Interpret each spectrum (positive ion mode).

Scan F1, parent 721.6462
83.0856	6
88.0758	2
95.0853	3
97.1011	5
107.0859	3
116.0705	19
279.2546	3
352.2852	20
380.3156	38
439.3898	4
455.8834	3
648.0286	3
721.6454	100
Small ions: 116.0705 C5H10NO2+, 107.0859 C8H11+, 97.1011 C7H13+, 95.0853 C7H11+, 88.0758 C4H10NO+, 83.0856 C6H11+. Formula candidates: C44H85N2O5+ (score 0.39, explains 89%). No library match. Retention 12.9 min.

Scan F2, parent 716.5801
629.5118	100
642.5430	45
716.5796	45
Formula candidates: C44H78NO6+ (score 0.27, explains 85%). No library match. Retention 13.1 min.

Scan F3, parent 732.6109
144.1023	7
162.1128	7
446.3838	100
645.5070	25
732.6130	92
Small ions: 162.1128 C7H16NO3+, 144.1023 C7H14NO2+. Formula candidates: C45H82NO6+ (score 0.18, explains 91%). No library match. Retention 13.0 min.

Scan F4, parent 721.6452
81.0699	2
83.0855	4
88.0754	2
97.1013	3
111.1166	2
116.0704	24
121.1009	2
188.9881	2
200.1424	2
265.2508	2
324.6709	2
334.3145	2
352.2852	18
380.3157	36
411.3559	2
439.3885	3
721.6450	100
Formula candidates: C44H85N2O5+ (score 0.51, explains 84%). If C44H85N2O5+: peaks explained: 439.3885 C26H51N2O3+, 411.3559 C24H47N2O3+, 380.3157 C23H42NO3+, 352.2852 C21H38NO3+, 200.1424 C14H18N+, 121.1009 C9H13+, 116.0704 C5H10NO2+, 111.1166 C8H15+, 97.1013 C7H13+, 88.0754 C4H10NO+, 83.0855 C6H11+, 81.0699 C6H9+. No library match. Retention 13.0 min.

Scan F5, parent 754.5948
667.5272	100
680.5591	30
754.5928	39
Formula candidates: C40H85NO9P+ (score 0.28, explains 76%). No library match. Retention 12.9 min.

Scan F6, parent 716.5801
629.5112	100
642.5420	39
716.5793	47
Formula candidates: C44H78NO6+ (score 0.36, explains 95%). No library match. Retention 13.0 min.

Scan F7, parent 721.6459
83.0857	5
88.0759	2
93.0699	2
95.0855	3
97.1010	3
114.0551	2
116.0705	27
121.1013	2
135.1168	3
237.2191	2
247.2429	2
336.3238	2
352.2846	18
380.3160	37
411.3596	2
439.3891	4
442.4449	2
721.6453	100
Small ions: 135.1168 C10H15+, 121.1013 C9H13+, 116.0705 C5H10NO2+, 114.0551 C5H8NO2+, 97.1010 C7H13+, 95.0855 C7H11+, 93.0699 C7H9+, 83.0857 C6H11+. Formula candidates: C44H85N2O5+ (score 0.25, explains 84%). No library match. Retention 13.1 min.

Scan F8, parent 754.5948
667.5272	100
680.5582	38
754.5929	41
Formula candidates: C40H85NO9P+ (score 0.59, explains 81%); C42H80N3O8+ (score 0.17, explains 81%). Top candidate: [M+H]+ of C40H84NO9P. If C40H85NO9P+: main product ions: 680.5582 C37H79NO7P+, 667.5272 C36H76O8P+. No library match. Retention 13.0 min.

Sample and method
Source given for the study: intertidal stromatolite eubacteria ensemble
MS platform: Q Exactive
Preparation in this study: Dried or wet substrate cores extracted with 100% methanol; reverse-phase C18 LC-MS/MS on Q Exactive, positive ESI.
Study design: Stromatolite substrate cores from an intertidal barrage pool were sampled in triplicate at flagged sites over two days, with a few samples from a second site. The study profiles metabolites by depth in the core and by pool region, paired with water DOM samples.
Sample: method: C18 reverse phase, positive ESI, Q Exactive; material: stromatolite substrate core; core depth: bottom; time: day 1; extract: methanol (100%); setting: Middle of pool
Study: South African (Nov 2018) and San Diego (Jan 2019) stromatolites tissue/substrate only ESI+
